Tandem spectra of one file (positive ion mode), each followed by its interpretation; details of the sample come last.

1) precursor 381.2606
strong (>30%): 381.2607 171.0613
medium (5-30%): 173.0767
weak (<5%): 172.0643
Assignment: Best ion formula, uncertain: C20H38NaO5+. Retention 1.8 min.
Assigned peaks: 381.2607: C20H38NaO5+ precursor; 173.0767: C6H14NaO4+; 171.0613: C6H12NaO4+

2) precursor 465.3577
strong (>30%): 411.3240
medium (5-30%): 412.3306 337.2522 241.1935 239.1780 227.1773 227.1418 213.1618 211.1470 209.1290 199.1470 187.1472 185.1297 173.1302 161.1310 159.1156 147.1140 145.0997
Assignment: Likely formula C28H48O5 ([M+H]+, ion C28H49O5+). Retention 3.1 min.
Chance of each structure for C28H48O5 [M+H]+: 0.19 CCCCOC(=O)CCC(C)C1CCC2C3C(O)CC4CC(O)CCC4(C)C3CC(O)C12C; 0.15 CC(C)COC(=O)CCC(C)C1CCC2C3C(O)CC4CC(O)CCC4(C)C3CC(O)C12C; 0.06 CC(CCC(=O)OC(C)(C)C)C1CCC2C3C(O)CC4CC(O)CCC4(C)C3CC(O)C12C; 0.60 other
Assigned peaks: 411.3240: C28H43O2+ (3 H2O lost); 241.1935: C18H25+; 239.1780: C18H23+; 227.1773: C17H23+; 227.1418: C16H19O+; 213.1618: C16H21+; 211.1470: C16H19+; 209.1290: C16H17+; 199.1470: C15H19+; 187.1472: C14H19+; 185.1297: C14H17+; 173.1302: C13H17+; 161.1310: C12H17+; 159.1156: C12H15+; 147.1140: C11H15+; 145.0997: C11H13+

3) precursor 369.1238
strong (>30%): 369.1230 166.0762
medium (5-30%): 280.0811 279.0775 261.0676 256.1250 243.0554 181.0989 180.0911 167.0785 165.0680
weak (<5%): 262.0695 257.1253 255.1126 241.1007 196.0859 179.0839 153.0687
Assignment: Likely formula C21H21O4P ([M+H]+, ion C21H22O4P+). Likely class: Organic phosphoric acids and derivatives. Retention 3.6 min.
Chance of each structure for C21H21O4P [M+H]+: 0.21 Tri-o-tolyl phosphate, Cc1ccccc1OP(=O)(Oc1ccccc1C)Oc1ccccc1C; 0.15 Tris(4-methylphenyl) phosphate, Cc1ccc(OP(=O)(Oc2ccc(C)cc2)Oc2ccc(C)cc2)cc1; 0.11 Tri-m-Tolyl Phosphate, Cc1cccc(OP(=O)(Oc2cccc(C)c2)Oc2cccc(C)c2)c1; 0.03 Cc1ccc(OP(=O)(Oc2cccc(C)c2)Oc2cccc(C)c2)cc1; 0.50 other
Assigned peaks: 369.1230: C21H22O4P+ precursor; 241.1007: C19H13+; 179.0839: C14H11+; 165.0680: C13H9+; 153.0687: C12H9+

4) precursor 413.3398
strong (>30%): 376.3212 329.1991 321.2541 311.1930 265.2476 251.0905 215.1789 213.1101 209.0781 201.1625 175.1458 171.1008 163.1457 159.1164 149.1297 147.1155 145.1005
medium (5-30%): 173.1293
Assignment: Best ion formula, uncertain: C28H45O2+. This scan alone may not settle the call. Retention 4.3 min.
Assigned peaks: 215.1789: C16H23+; 201.1625: C15H21+; 175.1458: C13H19+; 173.1293: C13H17+; 163.1457: C12H19+; 159.1164: C12H15+; 149.1297: C11H17+; 147.1155: C11H15+; 145.1005: C11H13+

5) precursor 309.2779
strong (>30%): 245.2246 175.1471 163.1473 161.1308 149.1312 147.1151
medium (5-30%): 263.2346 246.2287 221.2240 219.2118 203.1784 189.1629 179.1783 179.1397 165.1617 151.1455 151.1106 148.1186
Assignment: Tentatively the lipid FA 18:2 ethyl ester (C20H36O2, [M+H]+). Retention 4.3 min.
Assigned peaks: 263.2346: C18H31O+ (C2H6O lost); 245.2246: C18H29+ (C2H8O2 lost); 221.2240: C16H29+ (C4H8O2 lost); 179.1783: C13H23+; 179.1397: C12H19O+; 165.1617: C12H21+; 163.1473: C12H19+; 161.1308: C12H17+; 151.1455: C11H19+; 151.1106: C10H15O+; 149.1312: C11H17+; 147.1151: C11H15+

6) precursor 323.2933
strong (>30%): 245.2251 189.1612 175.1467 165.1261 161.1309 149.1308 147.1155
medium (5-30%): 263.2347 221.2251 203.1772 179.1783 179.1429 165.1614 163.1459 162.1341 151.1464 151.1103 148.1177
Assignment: Tentatively the lipid FA 18:2 ester of isopropanol (C21H38O2, [M+H]+). Retention 4.7 min.
Assigned peaks: 263.2347: C18H31O+ (C3H8O lost); 245.2251: C18H29+ (C3H10O2 lost); 221.2251: C16H29+; 179.1783: C13H23+; 179.1429: C12H19O+; 175.1467: C13H19+; 165.1614: C12H21+; 165.1261: C11H17O+; 163.1459: C12H19+; 161.1309: C12H17+; 151.1464: C11H19+; 151.1103: C10H15O+; 149.1308: C11H17+; 147.1155: C11H15+

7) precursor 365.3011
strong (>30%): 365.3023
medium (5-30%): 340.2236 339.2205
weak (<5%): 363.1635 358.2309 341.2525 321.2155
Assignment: The ion is C21H42NaO3+. This ion alone may not settle the call. Retention 5.1 min.

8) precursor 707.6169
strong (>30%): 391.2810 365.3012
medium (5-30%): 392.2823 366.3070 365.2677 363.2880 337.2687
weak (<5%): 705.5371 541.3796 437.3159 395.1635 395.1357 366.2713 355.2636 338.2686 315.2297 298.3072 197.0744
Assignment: Best ion formula, uncertain: C42H84NaO6+. This scan alone may not settle the call. Retention 5.1 min.
Assigned peaks: 363.2880: C23H39O3+

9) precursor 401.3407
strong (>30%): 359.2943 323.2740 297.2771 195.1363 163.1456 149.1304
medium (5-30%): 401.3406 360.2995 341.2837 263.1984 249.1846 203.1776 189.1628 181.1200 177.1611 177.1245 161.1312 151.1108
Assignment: Best ion formula, uncertain: C27H45O2+. This ion alone may not settle the call. Retention 5.2 min.
Assigned peaks: 401.3406: C27H45O2+ precursor; 359.2943: C24H39O2+ (C3H6 lost); 341.2837: C24H37O+ (C3H8O lost); 297.2771: C19H37O2+; 263.1984: C17H27O2+; 249.1846: C16H25O2+; 203.1776: C15H23+; 195.1363: C12H19O2+; 189.1628: C14H21+; 181.1200: C11H17O2+; 177.1611: C13H21+; 177.1245: C12H17O+; 163.1456: C12H19+; 161.1312: C12H17+; 151.1108: C10H15O+; 149.1304: C11H17+

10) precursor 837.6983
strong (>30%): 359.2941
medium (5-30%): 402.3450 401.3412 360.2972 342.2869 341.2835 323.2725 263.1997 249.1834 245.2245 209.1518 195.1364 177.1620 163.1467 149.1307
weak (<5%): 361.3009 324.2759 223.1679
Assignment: Best ion formula, uncertain: C54H93O6+. Retention 5.2 min.
Chance of each structure for C27H46O3 [2M+H]+: 0.30 CC(C)OC(=O)CCC(C)C1CCC2C3CCC4CC(O)CCC4(C)C3CCC12C; 0.70 other
Assigned peaks: 401.3412: C27H45O2+; 359.2941: C24H39O2+; 341.2835: C24H37O+; 323.2725: C24H35+; 263.1997: C17H27O2+; 249.1834: C16H25O2+; 245.2245: C18H29+; 209.1518: C13H21O2+; 195.1364: C12H19O2+; 177.1620: C13H21+; 163.1467: C12H19+; 149.1307: C11H17+

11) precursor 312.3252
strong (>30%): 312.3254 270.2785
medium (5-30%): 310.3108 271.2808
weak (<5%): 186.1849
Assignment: Likely formula C20H41NO ([M+H]+, ion C20H42NO+). Retention 5.4 min.
Chance of each structure for C20H41NO [M+H]+: 0.27 N-propan-2-ylheptadecanamide, CCCCCCCCCCCCCCCCC(=O)NC(C)C; 0.04 N-propylheptadecanamide, CCCCCCCCCCCCCCCCC(=O)NCCC; 0.69 other
Assigned peaks: 312.3254: C20H42NO+ precursor; 270.2785: C17H36NO+ (C3H6 lost)

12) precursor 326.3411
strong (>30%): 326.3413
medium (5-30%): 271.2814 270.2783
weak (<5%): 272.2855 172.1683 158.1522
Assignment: [M+H]+ of C21H43NO; a weak lead is N-butylheptadecanamide, CCCCCCCCCCCCCCCCC(=O)NCCCC or something close to it. Likely class: Fatty Acyls. Retention 5.6 min.
Chance of each structure for C21H43NO [M+H]+: 0.19 N-butylheptadecanamide, CCCCCCCCCCCCCCCCC(=O)NCCCC; 0.05 N-butyl-N-methylhexadecanamide, CCCCCCCCCCCCCCCC(=O)N(C)CCCC; 0.76 other
Assigned peaks: 326.3413: C21H44NO+ precursor; 270.2783: C17H36NO+ (C4H8 lost); 158.1522: C9H20NO+

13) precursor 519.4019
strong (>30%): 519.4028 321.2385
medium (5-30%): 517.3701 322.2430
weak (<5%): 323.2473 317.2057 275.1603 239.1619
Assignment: Best ion formula, uncertain: C32H55O5+. This scan alone may not settle the call. Retention 5.7 min.
Assigned peaks: 519.4028: C32H55O5+ precursor; 321.2385: C20H33O3+

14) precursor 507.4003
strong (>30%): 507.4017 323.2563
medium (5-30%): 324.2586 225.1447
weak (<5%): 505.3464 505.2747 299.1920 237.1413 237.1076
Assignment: Best ion formula, uncertain: C31H55O5+. This scan alone may not settle the call. Retention 5.7 min.
Assigned peaks: 507.4017: C31H55O5+ precursor; 323.2563: C20H35O3+; 225.1447: C13H21O3+

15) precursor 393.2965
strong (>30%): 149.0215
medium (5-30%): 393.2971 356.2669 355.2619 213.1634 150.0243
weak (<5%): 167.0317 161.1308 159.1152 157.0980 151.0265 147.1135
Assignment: Likely formula C22H42O4 ([M+Na]+, ion C22H42NaO4+). Retention 5.7 min.

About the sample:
MS platform: maXis
Method: LC-MS/MS, maXis Q-ToF, positive mode
Material: synthetic acyl ester mixture with fatty acid C17:0
Run type: standard
Title: Synthetic mixtures of acyl esters
